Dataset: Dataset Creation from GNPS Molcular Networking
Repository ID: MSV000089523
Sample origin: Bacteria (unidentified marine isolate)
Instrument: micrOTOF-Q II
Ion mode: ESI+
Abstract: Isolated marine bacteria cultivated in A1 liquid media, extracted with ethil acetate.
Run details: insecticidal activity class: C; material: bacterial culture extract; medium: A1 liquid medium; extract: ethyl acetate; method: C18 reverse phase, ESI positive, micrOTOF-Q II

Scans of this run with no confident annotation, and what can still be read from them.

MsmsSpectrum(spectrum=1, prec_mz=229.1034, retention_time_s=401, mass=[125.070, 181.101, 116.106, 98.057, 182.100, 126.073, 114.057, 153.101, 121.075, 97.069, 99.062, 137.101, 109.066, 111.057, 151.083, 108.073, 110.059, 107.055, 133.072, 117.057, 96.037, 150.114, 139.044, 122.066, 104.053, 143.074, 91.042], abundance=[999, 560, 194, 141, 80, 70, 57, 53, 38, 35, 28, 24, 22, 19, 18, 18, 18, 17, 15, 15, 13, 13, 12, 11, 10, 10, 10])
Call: [M+H]+ of C10H16N2O2S; a weak lead is cyclo(methionylpropyl), CSCCC1NC(=O)C2CCCN2C1=O or something close to it. Confidence 0.50.
Annotated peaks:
  153.101 = C8H13N2O+ (C2H4OS lost)
  125.070 = C6H9N2O+
  116.106 = C6H14NO+
Ranked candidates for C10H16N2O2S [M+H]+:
  cyclo(methionylpropyl), CSCCC1NC(=O)C2CCCN2C1=O 50%
  none of these 50%

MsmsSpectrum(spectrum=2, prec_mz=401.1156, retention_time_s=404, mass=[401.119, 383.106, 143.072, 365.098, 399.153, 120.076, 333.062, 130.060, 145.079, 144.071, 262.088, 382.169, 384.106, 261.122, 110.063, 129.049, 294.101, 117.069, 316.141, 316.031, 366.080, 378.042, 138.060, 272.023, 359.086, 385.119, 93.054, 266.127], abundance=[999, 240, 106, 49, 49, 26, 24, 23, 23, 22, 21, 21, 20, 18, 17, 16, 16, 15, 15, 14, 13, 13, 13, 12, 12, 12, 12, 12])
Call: Precursor loses H2O to 383.106. Candidate ion formulas, none certain: C20H21N2O5S+, score 0.27.

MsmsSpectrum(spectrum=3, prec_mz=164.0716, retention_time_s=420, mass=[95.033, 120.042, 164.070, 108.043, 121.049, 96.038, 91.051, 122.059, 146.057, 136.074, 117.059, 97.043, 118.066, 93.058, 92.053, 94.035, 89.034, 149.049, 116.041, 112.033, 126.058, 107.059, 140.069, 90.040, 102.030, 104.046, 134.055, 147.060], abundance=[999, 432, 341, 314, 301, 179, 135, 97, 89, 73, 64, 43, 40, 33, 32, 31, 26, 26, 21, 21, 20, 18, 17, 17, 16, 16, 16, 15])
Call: Likely formula C9H9NO2 ([M+H]+, ion C9H10NO2+). Some main peaks are unassigned, so the spectrum may be mixed.

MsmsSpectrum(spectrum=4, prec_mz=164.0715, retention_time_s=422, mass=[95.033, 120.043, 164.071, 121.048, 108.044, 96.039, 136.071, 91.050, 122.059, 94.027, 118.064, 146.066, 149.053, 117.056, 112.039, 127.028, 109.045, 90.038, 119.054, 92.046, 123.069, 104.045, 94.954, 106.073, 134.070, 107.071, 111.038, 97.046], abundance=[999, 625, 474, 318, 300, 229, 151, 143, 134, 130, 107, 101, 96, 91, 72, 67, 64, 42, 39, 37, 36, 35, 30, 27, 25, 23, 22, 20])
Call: Ion formula probably C9H10NO2+. A better scan would help confirm this. Some main peaks are unassigned, so the spectrum may be mixed.

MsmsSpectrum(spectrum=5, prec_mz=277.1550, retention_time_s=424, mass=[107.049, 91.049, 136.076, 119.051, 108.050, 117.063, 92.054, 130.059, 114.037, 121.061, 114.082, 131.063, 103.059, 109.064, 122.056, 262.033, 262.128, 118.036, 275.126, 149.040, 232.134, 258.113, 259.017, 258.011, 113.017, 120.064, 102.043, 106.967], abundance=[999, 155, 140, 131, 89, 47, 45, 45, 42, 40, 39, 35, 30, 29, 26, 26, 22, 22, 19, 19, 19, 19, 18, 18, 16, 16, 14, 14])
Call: Likely Cyclo(Tyr-Leu), CC(C)CC1NC(=O)C(Cc2ccc(O)cc2)NC1=O or a close isomer (C15H20N2O3, [M+H]+). Likely class: Carboxylic acids and derivatives. Confidence 0.77.
Annotated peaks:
  136.076 = C8H10NO+
  121.061 = C3H9N2O3+
  107.049 = C7H7O+
  91.049 = C2H7N2O2+
Ranked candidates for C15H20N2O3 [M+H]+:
  Cyclo(Tyr-Leu), CC(C)CC1NC(=O)C(Cc2ccc(O)cc2)NC1=O 36%
  CCC(C)C1NC(=O)C(Cc2ccc(O)cc2)NC1=O 14%
  none of these 50%

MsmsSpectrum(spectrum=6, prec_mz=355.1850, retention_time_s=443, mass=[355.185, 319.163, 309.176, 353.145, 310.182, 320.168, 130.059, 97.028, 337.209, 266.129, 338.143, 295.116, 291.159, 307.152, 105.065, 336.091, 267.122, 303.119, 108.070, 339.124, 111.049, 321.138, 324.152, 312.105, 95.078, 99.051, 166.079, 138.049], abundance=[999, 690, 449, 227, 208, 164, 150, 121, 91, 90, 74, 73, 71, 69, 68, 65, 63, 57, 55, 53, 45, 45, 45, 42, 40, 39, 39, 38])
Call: Precursor loses 2 H2O to 319.163, CH2O2 to 309.176.

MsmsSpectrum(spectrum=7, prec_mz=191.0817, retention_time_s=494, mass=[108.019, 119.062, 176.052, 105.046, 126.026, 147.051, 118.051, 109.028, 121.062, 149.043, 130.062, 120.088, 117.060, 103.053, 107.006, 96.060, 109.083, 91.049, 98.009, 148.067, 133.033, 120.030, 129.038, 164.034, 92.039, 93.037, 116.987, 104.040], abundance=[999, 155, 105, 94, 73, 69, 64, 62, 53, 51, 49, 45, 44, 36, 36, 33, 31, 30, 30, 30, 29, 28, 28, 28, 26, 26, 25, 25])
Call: Ion formula probably C10H11N2O2+. Confidence 0.57.
Annotated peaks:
  119.062 = C7H7N2+ (C3H4O2 lost)
  109.028 = C6H5O2+ (C4H6N2 lost)
  105.046 = C6H5N2+ (C4H6O2 lost)

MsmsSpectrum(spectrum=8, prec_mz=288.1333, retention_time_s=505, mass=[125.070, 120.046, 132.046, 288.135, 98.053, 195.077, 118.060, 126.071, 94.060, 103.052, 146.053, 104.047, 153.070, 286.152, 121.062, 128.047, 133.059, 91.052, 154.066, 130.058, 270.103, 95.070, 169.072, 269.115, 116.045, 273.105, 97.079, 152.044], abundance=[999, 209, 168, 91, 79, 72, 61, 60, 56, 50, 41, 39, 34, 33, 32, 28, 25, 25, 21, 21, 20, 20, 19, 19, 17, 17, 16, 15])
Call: Ion formula probably C15H18N3O3+. Confidence 0.80.
Annotated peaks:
  288.135 = C15H18N3O3+ precursor
  195.077 = C9H11N2O3+ (C6H7N lost)
  125.070 = C6H9N2O+
  118.060 = C3H8N3O2+
  103.052 = C8H7+

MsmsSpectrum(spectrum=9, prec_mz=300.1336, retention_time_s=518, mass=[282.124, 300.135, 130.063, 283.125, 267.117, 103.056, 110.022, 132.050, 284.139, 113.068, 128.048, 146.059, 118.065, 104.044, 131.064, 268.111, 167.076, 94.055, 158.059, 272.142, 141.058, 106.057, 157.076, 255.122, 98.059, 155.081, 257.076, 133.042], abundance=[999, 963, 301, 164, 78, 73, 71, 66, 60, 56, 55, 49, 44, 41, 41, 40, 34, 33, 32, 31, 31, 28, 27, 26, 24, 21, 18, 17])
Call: Likely formula C16H17N3O3 ([M+H]+, ion C16H18N3O3+). A better scan would help confirm this. Confidence 0.81.
Annotated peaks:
  300.135 = C16H18N3O3+ precursor
  282.124 = C16H16N3O2+ (H2O lost)
  146.059 = C9H8NO+
  130.063 = C9H8N+
  128.048 = C9H6N+
  118.065 = C8H8N+
  110.022 = C5H4NO2+
  103.056 = C8H7+
Ranked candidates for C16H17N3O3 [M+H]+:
  O=C1C2CC3(O)c4ccccc4NC3N2C(=O)C2CCCN12 18%
  O=C1NC(CC23OC2Nc2ccccc23)C(=O)N2CCCC12 (in silico) 5%
  CC12CCC(=O)N1C(Cc1c[nH]c3ccccc13)C(=O)N2O 3%
  none of these 74%

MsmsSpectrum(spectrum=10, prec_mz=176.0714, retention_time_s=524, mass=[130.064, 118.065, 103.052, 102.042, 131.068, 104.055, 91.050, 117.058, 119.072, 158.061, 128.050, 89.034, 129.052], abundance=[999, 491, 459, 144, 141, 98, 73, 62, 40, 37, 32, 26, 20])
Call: Tentatively Indole-3-acetic acid, O=C(O)Cc1c[nH]c2ccccc12 (C10H9NO2, [M+H]+). Likely class: Indoles and derivatives. A better scan would help confirm this. Confidence 0.66.
Annotated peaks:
  130.064 = C9H8N+ (CH2O2 lost)
  118.065 = C8H8N+ (C2H2O2 lost)
Ranked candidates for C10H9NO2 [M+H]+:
  Indole-3-acetic acid, O=C(O)Cc1c[nH]c2ccccc12 66%
  none of these 34%

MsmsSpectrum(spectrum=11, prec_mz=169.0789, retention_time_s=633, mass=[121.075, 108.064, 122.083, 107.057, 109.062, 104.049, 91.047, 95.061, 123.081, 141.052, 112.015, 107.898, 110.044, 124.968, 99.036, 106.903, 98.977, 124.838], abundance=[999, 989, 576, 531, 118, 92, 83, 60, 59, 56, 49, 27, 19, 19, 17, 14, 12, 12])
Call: Precursor loses CH4S to 121.075. Low-mass fragments fit 108.064 C3H10NO3+, 95.061 C5H7N2+.

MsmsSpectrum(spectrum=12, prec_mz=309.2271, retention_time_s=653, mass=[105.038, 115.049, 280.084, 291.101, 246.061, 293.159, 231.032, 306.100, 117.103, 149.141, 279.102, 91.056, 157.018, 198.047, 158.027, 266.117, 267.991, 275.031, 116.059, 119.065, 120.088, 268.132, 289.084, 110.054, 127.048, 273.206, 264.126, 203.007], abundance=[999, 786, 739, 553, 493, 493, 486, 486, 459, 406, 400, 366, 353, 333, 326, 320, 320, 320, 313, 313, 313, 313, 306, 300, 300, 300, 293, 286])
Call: Precursor loses 2 H2O to 273.206. Low-mass fragments fit 117.103 C5H13N2O+.

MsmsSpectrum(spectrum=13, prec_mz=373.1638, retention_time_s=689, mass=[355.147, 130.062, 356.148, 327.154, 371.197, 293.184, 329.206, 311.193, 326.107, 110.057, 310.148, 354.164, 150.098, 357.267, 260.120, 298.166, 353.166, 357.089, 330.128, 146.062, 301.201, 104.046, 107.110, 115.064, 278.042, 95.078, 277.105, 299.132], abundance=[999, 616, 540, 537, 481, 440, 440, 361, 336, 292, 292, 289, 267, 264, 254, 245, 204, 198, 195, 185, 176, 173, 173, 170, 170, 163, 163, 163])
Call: Precursor loses CH2O2 to 327.154.

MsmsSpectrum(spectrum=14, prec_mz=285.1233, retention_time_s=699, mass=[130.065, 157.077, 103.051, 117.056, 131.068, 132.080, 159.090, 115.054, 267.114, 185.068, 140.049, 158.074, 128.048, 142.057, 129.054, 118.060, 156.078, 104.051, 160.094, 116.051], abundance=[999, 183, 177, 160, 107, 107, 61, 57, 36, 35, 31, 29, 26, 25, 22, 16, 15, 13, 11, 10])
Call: Likely formula C16H16N2O3 ([M+H]+, ion C16H17N2O3+). Confidence 0.85.
Annotated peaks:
  159.090 = C10H11N2+
  132.080 = C9H10N+
  130.065 = C9H8N+
  115.054 = C9H7+
  103.051 = C3H7N2O2+

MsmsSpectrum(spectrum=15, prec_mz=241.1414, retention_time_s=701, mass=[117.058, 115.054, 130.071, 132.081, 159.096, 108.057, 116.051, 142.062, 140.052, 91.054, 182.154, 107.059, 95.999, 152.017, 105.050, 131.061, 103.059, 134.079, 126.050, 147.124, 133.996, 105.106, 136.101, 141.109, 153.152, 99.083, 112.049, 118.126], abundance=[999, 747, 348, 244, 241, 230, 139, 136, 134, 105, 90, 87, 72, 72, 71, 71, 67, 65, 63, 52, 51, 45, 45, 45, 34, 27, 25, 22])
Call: Low-mass fragments fit 147.124 C5H15N4O+.

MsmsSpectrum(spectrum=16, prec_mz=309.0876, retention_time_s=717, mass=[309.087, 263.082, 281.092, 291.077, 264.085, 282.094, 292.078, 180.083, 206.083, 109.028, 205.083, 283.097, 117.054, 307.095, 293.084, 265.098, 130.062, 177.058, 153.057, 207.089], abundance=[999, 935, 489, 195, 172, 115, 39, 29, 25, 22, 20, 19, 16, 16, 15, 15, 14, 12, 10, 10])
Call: Likely Flazin, O=C(O)c1cc2c([nH]c3ccccc32)c(-c2ccc(CO)o2)n1 (C17H12N2O4, [M+H]+). Confidence 0.74.
Annotated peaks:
  309.087 = C17H13N2O4+ precursor
  291.077 = C17H11N2O3+ (H2O lost)
  281.092 = C16H13N2O3+ (CO lost)
  263.082 = C16H11N2O2+ (CH2O2 lost)
Ranked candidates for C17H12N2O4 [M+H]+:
  Flazin, O=C(O)c1cc2c([nH]c3ccccc32)c(-c2ccc(CO)o2)n1 74%
  none of these 26%

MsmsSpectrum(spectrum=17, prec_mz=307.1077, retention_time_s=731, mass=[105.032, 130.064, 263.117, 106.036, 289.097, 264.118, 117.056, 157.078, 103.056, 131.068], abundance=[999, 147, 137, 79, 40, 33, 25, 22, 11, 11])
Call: [M+H]+ of C18H14N2O3; a weak lead is 2-benzamido-3-(1H-indol-3-yl)prop-2-enoic acid, O=C(O)C(=Cc1c[nH]c2ccccc12)NC(=O)c1ccccc1 or something close to it. Confidence 0.50.
Annotated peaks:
  263.117 = C17H15N2O+ (CO2 lost)
  130.064 = C9H8N+
  105.032 = C7H5O+
Ranked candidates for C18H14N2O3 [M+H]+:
  2-benzamido-3-(1H-indol-3-yl)prop-2-enoic acid, O=C(O)C(=Cc1c[nH]c2ccccc12)NC(=O)c1ccccc1 45%
  none of these 55%

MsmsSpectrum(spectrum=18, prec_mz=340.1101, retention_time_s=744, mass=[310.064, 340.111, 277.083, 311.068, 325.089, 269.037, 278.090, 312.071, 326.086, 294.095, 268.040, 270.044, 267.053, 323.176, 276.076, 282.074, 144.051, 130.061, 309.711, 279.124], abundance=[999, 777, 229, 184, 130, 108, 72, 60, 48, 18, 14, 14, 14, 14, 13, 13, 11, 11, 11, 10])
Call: Candidate ion formulas, none certain: C19H19NO3P+, score 0.76; C18H18N3O2S+, score 0.09. Top candidate: [M+H]+ of C19H18NO3P. If C19H19NO3P+: peaks explained: 310.064 C17H13NO3P+, 269.037 C15H10O3P+.

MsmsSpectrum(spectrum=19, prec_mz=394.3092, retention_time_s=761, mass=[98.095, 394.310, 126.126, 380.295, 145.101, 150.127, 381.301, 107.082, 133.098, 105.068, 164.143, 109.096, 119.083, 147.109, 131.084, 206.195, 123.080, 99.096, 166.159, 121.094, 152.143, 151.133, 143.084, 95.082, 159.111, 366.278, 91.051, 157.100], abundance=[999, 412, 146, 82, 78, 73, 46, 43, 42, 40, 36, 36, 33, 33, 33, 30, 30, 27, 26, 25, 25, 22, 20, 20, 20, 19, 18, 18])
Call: Likely formula C27H39NO ([M+H]+, ion C27H40NO+). Confidence 0.78.
Annotated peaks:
  394.310 = C27H40NO+ precursor
  380.295 = C26H38NO+ (CH2 lost)
  150.127 = C10H16N+
  145.101 = C11H13+
  126.126 = C8H16N+
  98.095 = C6H12N+
